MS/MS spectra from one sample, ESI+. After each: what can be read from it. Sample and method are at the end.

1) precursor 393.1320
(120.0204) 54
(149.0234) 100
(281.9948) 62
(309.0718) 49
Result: Best ion formula, uncertain: C21H22NaO6+. (p = 0.78).
Assigned peaks: m/z 120.0204 C7H4O2+•; m/z 149.0234 C8H5O3+; m/z 309.0718 C16H14NaO5+ (loss of C5H8O)

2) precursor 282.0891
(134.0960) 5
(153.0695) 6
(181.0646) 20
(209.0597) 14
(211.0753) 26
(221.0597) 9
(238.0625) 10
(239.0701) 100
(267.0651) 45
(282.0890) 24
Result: Ranked ion formulas (unconfirmed): C14H17ClNO3+ 0.20. Fragments with one fitting formula: 134.0960 C9H12N+.

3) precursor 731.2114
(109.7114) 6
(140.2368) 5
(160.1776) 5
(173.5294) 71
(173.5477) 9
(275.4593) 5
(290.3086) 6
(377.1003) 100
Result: Best ion formula, uncertain: C40H36NaO12+. (p = 0.90).
Assigned peaks: m/z 377.1003 C22H17O6+

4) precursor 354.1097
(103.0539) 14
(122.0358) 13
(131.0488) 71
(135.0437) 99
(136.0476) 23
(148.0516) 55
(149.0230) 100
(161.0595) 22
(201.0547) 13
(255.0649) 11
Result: Ranked ion formulas (unconfirmed): C18H16N3O5+ 0.20. Fragments with one fitting formula: 103.0539 C8H7+.

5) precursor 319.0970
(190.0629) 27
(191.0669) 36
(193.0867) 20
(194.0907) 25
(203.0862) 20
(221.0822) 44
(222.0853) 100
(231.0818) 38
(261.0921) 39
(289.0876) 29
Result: The ion is C20H15O4+. Another ion of the same compound would help confirm this.

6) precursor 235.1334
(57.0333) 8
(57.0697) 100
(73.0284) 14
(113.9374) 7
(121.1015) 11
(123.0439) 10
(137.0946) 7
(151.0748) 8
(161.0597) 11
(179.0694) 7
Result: Likely formula C14H18O3 ([M+H]+, ion C14H19O3+). (p = 0.73).
Assigned peaks: m/z 57.0333 C3H5O+; m/z 57.0697 C4H9+; m/z 73.0284 C3H5O2+; m/z 121.1015 C9H13+; m/z 123.0439 C7H7O2+; m/z 151.0748 C9H11O2+ (loss of C5H8O); m/z 161.0597 C10H9O2+ (loss of C4H10O); m/z 179.0694 C10H11O3+ (loss of C4H8)

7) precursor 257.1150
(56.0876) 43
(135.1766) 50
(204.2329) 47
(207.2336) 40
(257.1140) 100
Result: The ion is C14H18NaO3+. Another ion of the same compound would help confirm this. Much of the strong signal is not assigned to this ion.

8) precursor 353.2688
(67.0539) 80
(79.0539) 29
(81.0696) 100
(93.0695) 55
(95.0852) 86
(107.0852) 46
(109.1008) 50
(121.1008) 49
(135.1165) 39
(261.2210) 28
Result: Tentatively the lipid MG 18:3 (C21H36O4, [M+H]+). (p = 0.57).
Assigned peaks: m/z 67.0539 C5H7+; m/z 79.0539 C6H7+; m/z 81.0696 C6H9+; m/z 93.0695 C7H9+; m/z 95.0852 C7H11+; m/z 107.0852 C8H11+; m/z 109.1008 C8H13+; m/z 121.1008 C9H13+; m/z 135.1165 C10H15+; m/z 261.2210 C18H29O+ (loss of C3H8O3)

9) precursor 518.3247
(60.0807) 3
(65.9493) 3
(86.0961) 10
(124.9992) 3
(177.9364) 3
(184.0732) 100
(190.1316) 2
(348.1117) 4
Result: Likely formula C26H48NO7P ([M+H]+, ion C26H49NO7P+). Likely class: Glycerophospholipids. (p = 0.76).
Assigned peaks: m/z 86.0961 C5H12N+; m/z 184.0732 C5H15NO4P+

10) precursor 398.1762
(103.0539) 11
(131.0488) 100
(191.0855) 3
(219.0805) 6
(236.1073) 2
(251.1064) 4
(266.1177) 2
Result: Best ion formula, uncertain: C26H24NO3+. (p = 0.82).
Assigned peaks: m/z 103.0539 C8H7+; m/z 131.0488 C9H7O+; m/z 219.0805 C16H11O+; m/z 251.1064 C17H15O2+

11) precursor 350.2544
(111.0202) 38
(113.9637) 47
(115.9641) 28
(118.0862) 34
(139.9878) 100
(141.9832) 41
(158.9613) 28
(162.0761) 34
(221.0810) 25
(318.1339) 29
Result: Fragments with one fitting formula: 162.0761 C6H12NO4+, 118.0862 C5H12NO2+.

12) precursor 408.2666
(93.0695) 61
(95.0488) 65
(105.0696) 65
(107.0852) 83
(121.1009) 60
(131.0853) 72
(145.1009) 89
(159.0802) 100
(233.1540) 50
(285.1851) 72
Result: Ranked ion formulas (unconfirmed): C23H39NO3P+ 0.22; C24H39ClNO2+ 0.08. Fragments with one fitting formula: 145.1009 C11H13+, 131.0853 C10H11+, 121.1009 C9H13+, 107.0852 C8H11+, 105.0696 C8H9+, 95.0488 C6H7O+, 93.0695 C7H9+.

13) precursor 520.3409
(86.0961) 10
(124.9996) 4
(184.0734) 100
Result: Probably LPC 18:2, C26H50NO7P, as [M+H]+. (p = 0.79).
Assigned peaks: m/z 86.0961 C5H12N+; m/z 124.9996 C2H6O4P+; m/z 184.0734 C5H15NO4P+

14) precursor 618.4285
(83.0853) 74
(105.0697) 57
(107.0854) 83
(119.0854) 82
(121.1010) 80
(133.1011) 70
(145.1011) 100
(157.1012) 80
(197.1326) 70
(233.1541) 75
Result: Ranked ion formulas (unconfirmed): C36H61NO5P+ 0.22. Fragments with one fitting formula: 157.1012 C12H13+, 145.1011 C11H13+, 133.1011 C10H13+, 121.1010 C9H13+, 119.0854 C9H11+, 107.0854 C8H11+, 105.0697 C8H9+, 83.0853 C6H11+.

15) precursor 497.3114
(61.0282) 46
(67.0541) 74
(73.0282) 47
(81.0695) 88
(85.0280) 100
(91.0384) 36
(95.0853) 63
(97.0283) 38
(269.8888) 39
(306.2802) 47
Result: Best ion formula, uncertain: C27H45O8+. (p = 0.74).
Assigned peaks: m/z 61.0282 C2H5O2+; m/z 67.0541 C5H7+; m/z 73.0282 C3H5O2+; m/z 81.0695 C6H9+; m/z 85.0280 C4H5O2+; m/z 91.0384 C3H7O3+; m/z 95.0853 C7H11+; m/z 97.0283 C5H5O2+
